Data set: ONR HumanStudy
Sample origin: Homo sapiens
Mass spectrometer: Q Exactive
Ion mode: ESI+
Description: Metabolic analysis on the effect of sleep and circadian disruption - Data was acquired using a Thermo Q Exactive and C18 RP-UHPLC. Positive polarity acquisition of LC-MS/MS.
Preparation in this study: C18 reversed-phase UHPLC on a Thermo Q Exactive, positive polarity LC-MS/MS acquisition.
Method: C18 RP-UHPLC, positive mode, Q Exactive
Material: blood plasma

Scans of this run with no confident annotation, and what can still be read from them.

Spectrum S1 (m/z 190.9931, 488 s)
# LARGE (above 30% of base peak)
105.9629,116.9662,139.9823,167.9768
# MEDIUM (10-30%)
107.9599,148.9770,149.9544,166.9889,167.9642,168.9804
Likely inorganic or metal-containing ion. Confidence 0.80.

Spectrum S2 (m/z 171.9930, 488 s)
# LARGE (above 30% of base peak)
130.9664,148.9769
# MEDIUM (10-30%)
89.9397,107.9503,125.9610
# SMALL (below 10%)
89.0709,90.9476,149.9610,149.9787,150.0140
Likely inorganic or metal-containing ion. Confidence 0.80.

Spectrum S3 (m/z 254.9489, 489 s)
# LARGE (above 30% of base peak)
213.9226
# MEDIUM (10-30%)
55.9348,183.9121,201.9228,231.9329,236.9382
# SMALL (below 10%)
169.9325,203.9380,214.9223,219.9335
Likely inorganic or metal-containing ion. Confidence 0.80.

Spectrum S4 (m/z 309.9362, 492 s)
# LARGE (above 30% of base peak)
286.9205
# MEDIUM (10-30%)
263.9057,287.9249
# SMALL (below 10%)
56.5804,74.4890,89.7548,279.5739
Likely inorganic or metal-containing ion. This scan alone may not settle the call. Confidence 0.78.

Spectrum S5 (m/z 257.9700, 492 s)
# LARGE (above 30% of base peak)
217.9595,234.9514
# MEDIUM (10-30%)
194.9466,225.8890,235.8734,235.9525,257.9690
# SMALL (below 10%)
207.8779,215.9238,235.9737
Likely inorganic or metal-containing ion. Confidence 0.80.

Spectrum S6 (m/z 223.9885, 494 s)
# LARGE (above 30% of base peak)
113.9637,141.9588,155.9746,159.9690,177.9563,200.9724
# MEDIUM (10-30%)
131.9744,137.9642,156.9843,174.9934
Likely inorganic or metal-containing ion. Confidence 0.80.

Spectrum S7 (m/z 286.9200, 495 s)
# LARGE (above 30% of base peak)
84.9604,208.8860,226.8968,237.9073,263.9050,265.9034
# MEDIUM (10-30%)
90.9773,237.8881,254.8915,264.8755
Likely inorganic or metal-containing ion. Confidence 0.80.

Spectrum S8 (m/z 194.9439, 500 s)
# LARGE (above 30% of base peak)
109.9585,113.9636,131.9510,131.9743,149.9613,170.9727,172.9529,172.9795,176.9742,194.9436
Likely inorganic or metal-containing ion. Confidence 0.80.
